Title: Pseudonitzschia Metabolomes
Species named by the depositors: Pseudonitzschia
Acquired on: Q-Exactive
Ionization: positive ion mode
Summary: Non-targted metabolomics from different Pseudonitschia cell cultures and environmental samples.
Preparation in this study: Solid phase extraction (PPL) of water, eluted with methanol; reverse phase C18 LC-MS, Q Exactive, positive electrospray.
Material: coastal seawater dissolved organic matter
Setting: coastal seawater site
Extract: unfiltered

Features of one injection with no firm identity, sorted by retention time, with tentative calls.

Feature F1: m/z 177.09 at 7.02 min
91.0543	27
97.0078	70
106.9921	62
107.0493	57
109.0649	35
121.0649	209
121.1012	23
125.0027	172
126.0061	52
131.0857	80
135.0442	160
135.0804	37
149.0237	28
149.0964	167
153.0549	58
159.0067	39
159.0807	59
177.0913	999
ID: Low-mass fragments fit 149.0964 C10H13O+, 135.0804 C9H11O+, 131.0857 C10H11+, 121.1012 C9H13+, 121.0649 C8H9O+, 109.0649 C7H9O+, 107.0493 C7H7O+, 91.0543 C7H7+.

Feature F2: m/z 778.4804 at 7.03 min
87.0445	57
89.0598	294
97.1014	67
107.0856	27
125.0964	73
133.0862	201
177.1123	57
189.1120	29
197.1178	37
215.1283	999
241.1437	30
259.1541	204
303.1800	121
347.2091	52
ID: Low-mass fragments fit 133.0862 C6H13O3+, 125.0964 C8H13O+, 97.1014 C7H13+, 89.0598 C4H9O2+, 87.0445 C4H7O2+.

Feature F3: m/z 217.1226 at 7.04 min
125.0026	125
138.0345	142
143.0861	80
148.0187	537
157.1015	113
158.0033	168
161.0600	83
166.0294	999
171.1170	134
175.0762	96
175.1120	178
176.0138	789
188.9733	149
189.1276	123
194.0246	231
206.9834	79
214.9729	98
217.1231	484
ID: Low-mass fragments fit 171.1170 C13H15+, 157.1015 C12H13+, 143.0861 C11H11+.

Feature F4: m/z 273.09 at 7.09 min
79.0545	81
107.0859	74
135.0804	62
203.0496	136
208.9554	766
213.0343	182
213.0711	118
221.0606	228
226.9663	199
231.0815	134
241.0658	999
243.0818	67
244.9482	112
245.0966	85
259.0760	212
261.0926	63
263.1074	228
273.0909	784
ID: Low-mass fragments fit 135.0804 C9H11O+, 107.0859 C8H11+, 79.0545 C6H7+.

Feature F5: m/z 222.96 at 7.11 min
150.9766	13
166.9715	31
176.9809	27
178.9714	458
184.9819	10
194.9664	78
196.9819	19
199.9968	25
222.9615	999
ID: Reads as inorganic or metal-containing ion.

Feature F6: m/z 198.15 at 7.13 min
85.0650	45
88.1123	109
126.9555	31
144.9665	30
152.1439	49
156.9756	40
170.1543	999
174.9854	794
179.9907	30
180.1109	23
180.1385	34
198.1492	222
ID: Low-mass fragments fit 170.1543 C10H20NO+, 88.1123 C5H14N+.

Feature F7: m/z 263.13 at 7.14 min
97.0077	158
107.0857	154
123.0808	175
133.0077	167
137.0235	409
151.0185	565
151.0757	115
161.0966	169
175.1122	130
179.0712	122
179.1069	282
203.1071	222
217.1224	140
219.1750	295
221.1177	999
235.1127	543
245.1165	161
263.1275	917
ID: Low-mass fragments fit 151.0757 C9H11O2+, 123.0808 C8H11O+, 107.0857 C8H11+.

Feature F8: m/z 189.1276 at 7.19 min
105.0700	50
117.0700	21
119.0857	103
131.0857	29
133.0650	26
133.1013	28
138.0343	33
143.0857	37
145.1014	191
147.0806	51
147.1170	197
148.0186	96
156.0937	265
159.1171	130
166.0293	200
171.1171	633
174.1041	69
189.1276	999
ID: Low-mass fragments fit 171.1171 C13H15+, 159.1171 C12H15+, 147.1170 C11H15+, 145.1014 C11H13+, 143.0857 C11H11+, 119.0857 C9H11+, 105.0700 C8H9+.

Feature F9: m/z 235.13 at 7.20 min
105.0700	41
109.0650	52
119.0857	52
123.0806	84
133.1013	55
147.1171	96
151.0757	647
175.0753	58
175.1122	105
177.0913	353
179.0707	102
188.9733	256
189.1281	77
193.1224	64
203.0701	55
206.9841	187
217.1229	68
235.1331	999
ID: Low-mass fragments fit 123.0806 C8H11O+, 109.0650 C7H9O+.

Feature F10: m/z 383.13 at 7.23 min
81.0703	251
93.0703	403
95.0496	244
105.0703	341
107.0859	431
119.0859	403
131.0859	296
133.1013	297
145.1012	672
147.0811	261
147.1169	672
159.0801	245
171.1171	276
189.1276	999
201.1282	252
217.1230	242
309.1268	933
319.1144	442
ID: Low-mass fragments fit 171.1171 C13H15+, 147.1169 C11H15+, 145.1012 C11H13+, 133.1013 C10H13+, 131.0859 C10H11+, 119.0859 C9H11+, 107.0859 C8H11+, 105.0703 C8H9+, 95.0496 C6H7O+, 93.0703 C7H9+, 81.0703 C6H9+.

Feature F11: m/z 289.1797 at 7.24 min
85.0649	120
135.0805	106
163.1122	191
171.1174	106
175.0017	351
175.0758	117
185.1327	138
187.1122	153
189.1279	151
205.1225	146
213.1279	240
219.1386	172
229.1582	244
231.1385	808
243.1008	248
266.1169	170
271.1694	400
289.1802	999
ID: Low-mass fragments fit 171.1174 C13H15+, 163.1122 C11H15O+, 135.0805 C9H11O+, 85.0649 C5H9O+.

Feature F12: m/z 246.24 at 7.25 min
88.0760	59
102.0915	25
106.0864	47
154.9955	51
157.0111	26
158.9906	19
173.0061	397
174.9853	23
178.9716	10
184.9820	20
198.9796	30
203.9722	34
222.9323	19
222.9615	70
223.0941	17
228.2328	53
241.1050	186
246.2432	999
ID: Unknown.

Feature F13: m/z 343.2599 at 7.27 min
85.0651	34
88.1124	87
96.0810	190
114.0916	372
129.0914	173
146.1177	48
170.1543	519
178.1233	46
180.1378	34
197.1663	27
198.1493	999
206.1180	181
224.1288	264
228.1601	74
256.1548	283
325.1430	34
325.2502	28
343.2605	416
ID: Low-mass fragments fit 170.1543 C10H20NO+, 129.0914 C7H13O2+, 114.0916 C6H12NO+, 96.0810 C6H10N+, 88.1124 C5H14N+.

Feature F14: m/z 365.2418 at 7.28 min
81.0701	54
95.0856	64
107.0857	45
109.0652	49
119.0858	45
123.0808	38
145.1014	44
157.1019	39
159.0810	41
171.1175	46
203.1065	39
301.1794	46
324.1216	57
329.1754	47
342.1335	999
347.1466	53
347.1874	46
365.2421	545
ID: Low-mass fragments fit 95.0856 C7H11+, 81.0701 C6H9+.

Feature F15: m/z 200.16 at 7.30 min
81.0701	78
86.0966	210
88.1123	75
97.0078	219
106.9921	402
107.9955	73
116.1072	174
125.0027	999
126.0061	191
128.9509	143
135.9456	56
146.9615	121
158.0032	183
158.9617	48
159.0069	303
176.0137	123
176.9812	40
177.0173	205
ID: No confident match or formula.

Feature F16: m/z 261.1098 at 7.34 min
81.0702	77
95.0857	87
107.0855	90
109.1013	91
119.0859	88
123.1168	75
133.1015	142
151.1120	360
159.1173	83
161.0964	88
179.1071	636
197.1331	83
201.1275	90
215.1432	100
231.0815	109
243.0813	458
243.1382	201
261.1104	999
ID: Low-mass fragments fit 159.1173 C12H15+, 151.1120 C10H15O+, 133.1015 C10H13+, 123.1168 C9H15+, 119.0859 C9H11+, 109.1013 C8H13+, 107.0855 C8H11+, 95.0857 C7H11+, 81.0702 C6H9+.

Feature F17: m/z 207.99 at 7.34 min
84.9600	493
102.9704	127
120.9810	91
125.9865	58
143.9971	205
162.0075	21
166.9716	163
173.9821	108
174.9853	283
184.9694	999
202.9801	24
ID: Reads as inorganic or metal-containing ion.

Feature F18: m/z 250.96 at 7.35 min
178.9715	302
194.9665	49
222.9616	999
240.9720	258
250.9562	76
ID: Reads as inorganic or metal-containing ion.

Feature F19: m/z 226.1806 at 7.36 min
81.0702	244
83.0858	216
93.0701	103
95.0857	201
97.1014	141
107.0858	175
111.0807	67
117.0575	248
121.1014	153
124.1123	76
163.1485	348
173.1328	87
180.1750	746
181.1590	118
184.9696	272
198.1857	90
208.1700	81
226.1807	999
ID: Low-mass fragments fit 163.1485 C12H19+, 124.1123 C8H14N+, 121.1014 C9H13+, 111.0807 C7H11O+, 107.0858 C8H11+, 97.1014 C7H13+, 95.0857 C7H11+, 93.0701 C7H9+, 83.0858 C6H11+, 81.0702 C6H9+.

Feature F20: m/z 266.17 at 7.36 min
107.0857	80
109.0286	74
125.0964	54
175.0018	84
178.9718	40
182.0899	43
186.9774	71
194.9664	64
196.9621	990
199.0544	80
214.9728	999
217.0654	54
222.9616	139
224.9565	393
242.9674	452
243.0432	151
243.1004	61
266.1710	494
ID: Low-mass fragments fit 107.0857 C8H11+.

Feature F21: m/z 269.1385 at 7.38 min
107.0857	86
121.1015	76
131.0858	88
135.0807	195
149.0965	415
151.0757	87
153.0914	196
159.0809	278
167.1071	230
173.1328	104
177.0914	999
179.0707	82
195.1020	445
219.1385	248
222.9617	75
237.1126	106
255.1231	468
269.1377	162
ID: Low-mass fragments fit 167.1071 C10H15O2+, 153.0914 C9H13O2+, 151.0757 C9H11O2+, 149.0965 C10H13O+, 135.0807 C9H11O+, 131.0858 C10H11+, 121.1015 C9H13+, 107.0857 C8H11+.

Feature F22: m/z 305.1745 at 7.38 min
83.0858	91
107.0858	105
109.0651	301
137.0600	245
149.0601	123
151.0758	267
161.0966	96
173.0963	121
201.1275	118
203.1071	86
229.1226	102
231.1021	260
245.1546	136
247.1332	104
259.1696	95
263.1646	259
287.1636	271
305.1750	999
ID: Low-mass fragments fit 151.0758 C9H11O2+, 137.0600 C8H9O2+, 109.0651 C7H9O+, 107.0858 C8H11+, 83.0858 C6H11+.

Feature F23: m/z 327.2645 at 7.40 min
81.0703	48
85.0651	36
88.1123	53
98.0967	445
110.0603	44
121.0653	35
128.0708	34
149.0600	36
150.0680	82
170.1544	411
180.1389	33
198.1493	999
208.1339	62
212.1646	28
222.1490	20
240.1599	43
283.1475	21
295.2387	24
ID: Low-mass fragments fit 170.1544 C10H20NO+, 98.0967 C6H12N+, 88.1123 C5H14N+.

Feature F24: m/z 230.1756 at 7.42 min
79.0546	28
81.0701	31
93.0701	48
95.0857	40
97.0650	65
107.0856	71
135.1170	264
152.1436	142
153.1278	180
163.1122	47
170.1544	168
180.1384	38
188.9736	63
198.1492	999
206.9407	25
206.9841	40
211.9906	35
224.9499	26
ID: Low-mass fragments fit 170.1544 C10H20NO+, 153.1278 C10H17O+, 152.1436 C10H18N+, 97.0650 C6H9O+.

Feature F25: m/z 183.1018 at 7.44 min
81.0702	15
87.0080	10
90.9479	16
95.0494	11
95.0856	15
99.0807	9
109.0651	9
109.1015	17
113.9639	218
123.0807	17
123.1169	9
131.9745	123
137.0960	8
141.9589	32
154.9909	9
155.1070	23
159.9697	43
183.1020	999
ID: Low-mass fragments fit 155.1070 C9H15O2+, 123.0807 C8H11O+, 109.1015 C8H13+, 95.0856 C7H11+, 81.0702 C6H9+.
